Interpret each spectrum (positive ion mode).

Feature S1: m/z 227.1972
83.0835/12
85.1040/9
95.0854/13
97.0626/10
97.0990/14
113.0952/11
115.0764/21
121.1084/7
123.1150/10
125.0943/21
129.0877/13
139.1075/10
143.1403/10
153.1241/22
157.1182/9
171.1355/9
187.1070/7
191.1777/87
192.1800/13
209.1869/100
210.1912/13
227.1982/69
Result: Losses from the precursor: H2O to 209.1869, 2 H2O to 191.1777. By mass alone: 83.0835 C6H11+. Observed at 394 s.

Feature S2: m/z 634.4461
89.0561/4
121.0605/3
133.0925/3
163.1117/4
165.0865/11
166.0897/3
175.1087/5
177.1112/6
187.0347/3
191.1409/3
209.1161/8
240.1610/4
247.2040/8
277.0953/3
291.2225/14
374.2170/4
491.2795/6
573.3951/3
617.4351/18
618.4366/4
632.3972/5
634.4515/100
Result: The ion is C33H64NO10+. This scan alone may not settle the call. Observed at 394 s.

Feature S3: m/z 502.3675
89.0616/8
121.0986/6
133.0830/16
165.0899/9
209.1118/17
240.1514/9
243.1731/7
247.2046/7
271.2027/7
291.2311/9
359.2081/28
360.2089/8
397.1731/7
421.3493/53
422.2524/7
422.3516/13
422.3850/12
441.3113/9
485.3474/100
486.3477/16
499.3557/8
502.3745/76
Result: Tentative composition C27H52NO7+. This scan alone may not settle the call. Confidence 0.66. Observed at 395 s.
Fragment ions: 165.0899: C10H13O2+; 243.1731: C17H23O+; 247.2046: C17H27O+; 271.2027: C19H27O+; 359.2081: C18H31O7+; 421.3493: C23H49O6+ (C4H3NO lost); 485.3474: C27H49O7+ (NH3 lost); 486.3477: C26H48NO7+ (CH4 lost); 502.3745: precursor
Chance of each structure for C27H48O7 [M+NH4]+: CCCCCCC(C)(C)c1ccc(OCCOCCOCCOCCOCCOCCO)cc1 31%; not listed 69%

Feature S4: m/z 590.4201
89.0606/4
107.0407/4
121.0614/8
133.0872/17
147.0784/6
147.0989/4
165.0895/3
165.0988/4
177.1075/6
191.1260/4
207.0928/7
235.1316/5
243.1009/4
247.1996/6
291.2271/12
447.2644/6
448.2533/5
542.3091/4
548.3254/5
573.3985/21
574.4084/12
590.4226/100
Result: Tentative composition C31H60NO9+. This scan alone may not settle the call. Observed at 395 s.

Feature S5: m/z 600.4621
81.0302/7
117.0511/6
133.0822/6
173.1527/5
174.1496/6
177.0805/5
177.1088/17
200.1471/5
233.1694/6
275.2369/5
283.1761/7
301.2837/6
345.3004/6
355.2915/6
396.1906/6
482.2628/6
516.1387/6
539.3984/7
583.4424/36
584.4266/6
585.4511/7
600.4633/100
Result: Tentative composition C30H66NO10+. This scan alone may not settle the call. Observed at 400 s.

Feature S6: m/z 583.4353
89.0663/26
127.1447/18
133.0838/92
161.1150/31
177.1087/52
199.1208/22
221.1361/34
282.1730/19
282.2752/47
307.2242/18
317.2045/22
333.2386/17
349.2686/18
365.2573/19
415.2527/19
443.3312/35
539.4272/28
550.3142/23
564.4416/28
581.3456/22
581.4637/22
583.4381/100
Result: Tentative composition C30H63O10+. This scan alone may not settle the call. Much of the strong signal is not assigned to this ion. Observed at 400 s.

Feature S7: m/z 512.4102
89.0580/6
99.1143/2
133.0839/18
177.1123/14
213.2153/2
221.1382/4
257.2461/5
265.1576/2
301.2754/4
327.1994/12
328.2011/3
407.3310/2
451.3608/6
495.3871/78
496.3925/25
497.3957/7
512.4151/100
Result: Tentatively Dodecylheptaglycol, CCCCCCCCCCCCOCCOCCOCCOCCOCCOCCOCCO or a related isomer (C26H54O8, [M+NH4]+). Class: Organooxygen compounds. Confidence 0.59. Observed at 401 s.
Fragment ions: 89.0580: C4H9O2+; 133.0839: C6H13O3+; 177.1123: C8H17O4+; 221.1382: C10H21O5+; 257.2461: C16H33O2+; 327.1994: C14H31O8+; 451.3608: C24H51O7+ (C2H7NO lost); 495.3871: C26H55O8+ (NH3 lost); 512.4151: precursor
Chance of each structure for C26H54O8 [M+NH4]+: Dodecylheptaglycol, CCCCCCCCCCCCOCCOCCOCCOCCOCCOCCOCCO 59%; not listed 41%

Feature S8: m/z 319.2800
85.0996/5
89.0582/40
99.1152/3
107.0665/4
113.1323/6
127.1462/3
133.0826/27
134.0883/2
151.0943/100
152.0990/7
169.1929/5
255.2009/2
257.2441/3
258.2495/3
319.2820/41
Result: The ion is C18H39O4+. This scan alone may not settle the call. Much of the strong signal is not assigned to this ion. Observed at 403 s.

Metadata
Source: Homo sapiens
Acquired on: maXis
Preparation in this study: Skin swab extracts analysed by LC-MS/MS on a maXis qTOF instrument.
Material: skin swab extract
Title: skin swabs
Keywords: skin swabs, lesions
Accession: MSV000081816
